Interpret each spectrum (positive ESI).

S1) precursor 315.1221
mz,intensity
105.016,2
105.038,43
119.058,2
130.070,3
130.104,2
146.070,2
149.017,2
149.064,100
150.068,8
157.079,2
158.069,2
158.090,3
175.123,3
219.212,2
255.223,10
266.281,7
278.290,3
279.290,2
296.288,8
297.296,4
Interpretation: Ion formula C18H19O5+; adduct and structure open. Some main peaks are unassigned, so the spectrum may be mixed. Retention time: 336 s.

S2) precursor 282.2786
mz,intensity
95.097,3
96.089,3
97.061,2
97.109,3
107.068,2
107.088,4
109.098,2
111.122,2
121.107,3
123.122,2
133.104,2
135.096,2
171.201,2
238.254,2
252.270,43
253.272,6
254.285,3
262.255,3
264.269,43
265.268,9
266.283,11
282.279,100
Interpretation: Likely formula C18H35NO ([M+H]+, ion C18H36NO+). This scan alone may not settle the call. Retention time: 322 s.
Peaks:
- 238.254 = C16H32N+ loss of C2H4O
- 252.270 = C17H34N+ loss of CH2O
- 254.285 = C17H36N+ loss of CO
- 264.269 = C18H34N+ loss of H2O
- 282.279 = C18H36NO+ precursor

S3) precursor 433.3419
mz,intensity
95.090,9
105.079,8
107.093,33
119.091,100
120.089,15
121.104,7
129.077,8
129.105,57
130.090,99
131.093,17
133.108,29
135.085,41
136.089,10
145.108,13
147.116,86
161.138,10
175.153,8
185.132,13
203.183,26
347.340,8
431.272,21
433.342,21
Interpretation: Ion formula C26H45N2O3+; adduct and structure open. Some main peaks are unassigned, so the spectrum may be mixed. Retention time: 324 s.

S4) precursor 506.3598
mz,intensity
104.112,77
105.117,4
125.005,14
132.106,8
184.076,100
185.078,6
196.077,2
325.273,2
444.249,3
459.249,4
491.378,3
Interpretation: Probably LPC O-18:2, C26H52NO6P, as [M+H]+. Retention time: 351 s.

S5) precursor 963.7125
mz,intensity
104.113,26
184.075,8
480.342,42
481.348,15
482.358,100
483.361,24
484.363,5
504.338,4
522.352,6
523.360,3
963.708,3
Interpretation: Tentative composition C48H105N2O12P2+. Likely class: Glycerophospholipids. Retention time: 363 s.

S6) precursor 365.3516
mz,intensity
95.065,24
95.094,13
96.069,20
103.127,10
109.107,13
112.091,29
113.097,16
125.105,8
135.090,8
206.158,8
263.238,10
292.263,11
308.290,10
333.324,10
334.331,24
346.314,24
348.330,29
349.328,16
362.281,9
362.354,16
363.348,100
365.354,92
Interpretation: Tentative composition C23H45N2O+. Some main peaks are unassigned, so the spectrum may be mixed. Retention time: 332 s.

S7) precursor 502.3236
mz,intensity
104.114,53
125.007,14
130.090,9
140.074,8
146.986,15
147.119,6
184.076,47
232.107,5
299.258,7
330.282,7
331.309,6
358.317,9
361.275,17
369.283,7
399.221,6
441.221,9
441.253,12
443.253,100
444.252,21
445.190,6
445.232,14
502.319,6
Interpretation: Tentative composition C24H50NNaO6P+. This scan alone may not settle the call. Retention time: 342 s.
Peaks:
- 146.986 = C4H4O4P+
- 232.107 = C8H20NNaO3P+
- 299.258 = C18H35O3+
- 330.282 = C22H36NO+ loss of C2H14NaO5P
- 443.253 = C21H41NaO6P+ loss of C3H9N
- 444.252 = C20H40NNaO6P+ loss of C4H10

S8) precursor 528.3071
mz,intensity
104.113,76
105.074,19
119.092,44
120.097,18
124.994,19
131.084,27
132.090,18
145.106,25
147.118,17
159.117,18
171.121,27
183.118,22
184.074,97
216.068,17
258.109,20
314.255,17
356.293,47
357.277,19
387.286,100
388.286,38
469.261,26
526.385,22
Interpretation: Tentative composition C27H47NO7P+. Retention time: 359 s.

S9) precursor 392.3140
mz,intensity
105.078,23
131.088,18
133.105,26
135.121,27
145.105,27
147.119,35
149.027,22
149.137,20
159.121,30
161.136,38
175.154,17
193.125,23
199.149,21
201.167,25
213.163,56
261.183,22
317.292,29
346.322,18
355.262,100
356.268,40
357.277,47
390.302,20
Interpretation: Tentative composition C24H42NO3+. This scan alone may not settle the call. Some main peaks are unassigned, so the spectrum may be mixed. Retention time: 305 s.

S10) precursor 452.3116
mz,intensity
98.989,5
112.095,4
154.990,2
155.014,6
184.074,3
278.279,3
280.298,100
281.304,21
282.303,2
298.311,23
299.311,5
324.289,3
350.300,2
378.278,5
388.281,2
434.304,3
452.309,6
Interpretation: Ion formula C22H47NO6P+; adduct and structure open. This scan alone may not settle the call. Retention time: 372 s.

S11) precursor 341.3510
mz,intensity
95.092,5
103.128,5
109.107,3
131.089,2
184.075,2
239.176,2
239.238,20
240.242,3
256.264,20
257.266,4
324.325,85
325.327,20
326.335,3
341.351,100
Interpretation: Tentative formulas, best first: C21H45N2O+ (score 0.88, explains 39%). Top candidate: [M+H]+ of C21H44N2O. Under C21H45N2O+: assigned ions: 324.325 C21H42NO+, 256.264 C16H34NO+, 239.238 C16H31O+. Mass differences fit NH3 to 324.325. Retention time: 340 s.

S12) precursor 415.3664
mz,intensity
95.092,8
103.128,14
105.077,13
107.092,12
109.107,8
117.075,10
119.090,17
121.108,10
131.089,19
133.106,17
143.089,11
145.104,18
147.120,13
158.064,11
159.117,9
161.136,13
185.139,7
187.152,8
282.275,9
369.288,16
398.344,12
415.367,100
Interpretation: Tentative composition C27H47N2O+. Some main peaks are unassigned, so the spectrum may be mixed. Retention time: 341 s.

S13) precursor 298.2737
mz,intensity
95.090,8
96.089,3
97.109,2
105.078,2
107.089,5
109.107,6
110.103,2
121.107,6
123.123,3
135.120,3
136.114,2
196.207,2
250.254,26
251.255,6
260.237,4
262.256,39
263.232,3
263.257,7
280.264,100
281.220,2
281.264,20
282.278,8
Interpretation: A weak lead: SPB 18:2;O2, C18H35NO2, [M+H]+. This scan alone may not settle the call. Retention time: 306 s.
Peaks:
- 250.254 = C17H32N+ loss of CH4O2
- 262.256 = C18H32N+ loss of 2 H2O
- 280.264 = C18H34NO+ loss of H2O

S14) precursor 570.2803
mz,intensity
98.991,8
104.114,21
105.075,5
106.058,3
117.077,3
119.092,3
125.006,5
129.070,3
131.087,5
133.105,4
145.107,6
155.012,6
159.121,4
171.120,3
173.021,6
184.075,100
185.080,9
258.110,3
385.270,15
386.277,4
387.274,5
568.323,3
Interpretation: A weak lead: LPS 22:6, C28H44NO9P, [M+H]+. Retention time: 352 s.
Peaks:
- 131.087 = C10H11+
- 173.021 = C3H10O6P+
- 387.274 = C21H39O6+ loss of C7H6NO3P

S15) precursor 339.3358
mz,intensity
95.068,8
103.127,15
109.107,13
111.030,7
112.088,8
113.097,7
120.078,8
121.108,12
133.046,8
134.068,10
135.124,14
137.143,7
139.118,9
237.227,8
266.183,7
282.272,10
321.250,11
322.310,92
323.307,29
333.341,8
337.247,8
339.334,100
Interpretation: Tentative formulas, best first: C21H43N2O+ (score 0.73, explains 29%). Top candidate: [M+H]+ of C21H42N2O. Under C21H43N2O+: assigned ions: 323.307 C20H39N2O+, 322.310 C21H40NO+, 113.097 C7H13O+. Mass differences fit NH3 to 322.310. Retention time: 323 s.

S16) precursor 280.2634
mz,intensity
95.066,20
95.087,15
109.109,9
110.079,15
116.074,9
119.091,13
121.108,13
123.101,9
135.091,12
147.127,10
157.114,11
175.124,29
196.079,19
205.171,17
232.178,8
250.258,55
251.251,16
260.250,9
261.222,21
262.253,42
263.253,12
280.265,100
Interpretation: Tentative composition C18H34NO+. Some main peaks are unassigned, so the spectrum may be mixed. Retention time: 306 s.

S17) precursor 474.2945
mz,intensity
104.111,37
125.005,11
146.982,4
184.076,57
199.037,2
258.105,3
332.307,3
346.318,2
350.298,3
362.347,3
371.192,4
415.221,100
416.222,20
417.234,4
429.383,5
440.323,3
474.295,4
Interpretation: Probably LPC O-14:1, C22H46NO6P, as [M+Na]+. Retention time: 320 s.

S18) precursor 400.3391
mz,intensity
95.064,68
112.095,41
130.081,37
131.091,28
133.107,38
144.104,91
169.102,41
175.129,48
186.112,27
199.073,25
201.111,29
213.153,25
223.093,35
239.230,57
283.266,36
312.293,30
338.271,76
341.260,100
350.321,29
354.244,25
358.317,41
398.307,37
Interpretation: Tentative composition C23H46NO4+. Retention time: 356 s.

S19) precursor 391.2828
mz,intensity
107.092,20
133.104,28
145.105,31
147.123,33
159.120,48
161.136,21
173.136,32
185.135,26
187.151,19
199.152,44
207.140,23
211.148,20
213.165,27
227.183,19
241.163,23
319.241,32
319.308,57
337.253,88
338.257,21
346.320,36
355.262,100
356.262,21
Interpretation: Ion formula C24H39O4+; adduct and structure open. Some main peaks are unassigned, so the spectrum may be mixed. Retention time: 318 s.

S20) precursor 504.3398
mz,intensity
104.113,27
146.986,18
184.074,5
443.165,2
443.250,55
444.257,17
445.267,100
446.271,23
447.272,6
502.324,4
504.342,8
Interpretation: Ion formula C24H52NNaO6P+; adduct and structure open. This scan alone may not settle the call. Retention time: 364 s.

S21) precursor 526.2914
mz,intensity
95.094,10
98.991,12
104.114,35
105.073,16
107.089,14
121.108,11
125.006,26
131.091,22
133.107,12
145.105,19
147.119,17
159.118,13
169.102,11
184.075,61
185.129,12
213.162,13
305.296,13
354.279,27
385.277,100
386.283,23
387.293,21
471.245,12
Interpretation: Ion formula C27H45NO7P+; adduct and structure open. Retention time: 347 s.

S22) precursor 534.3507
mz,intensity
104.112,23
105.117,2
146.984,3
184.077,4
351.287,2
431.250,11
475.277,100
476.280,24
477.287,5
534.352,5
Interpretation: Ion formula C25H54NNaO7P+; adduct and structure open. Another ion of the same compound would help confirm this. Retention time: 350 s.

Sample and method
Source given for the study: animalia
Mass spectrometer: maXis
Preparation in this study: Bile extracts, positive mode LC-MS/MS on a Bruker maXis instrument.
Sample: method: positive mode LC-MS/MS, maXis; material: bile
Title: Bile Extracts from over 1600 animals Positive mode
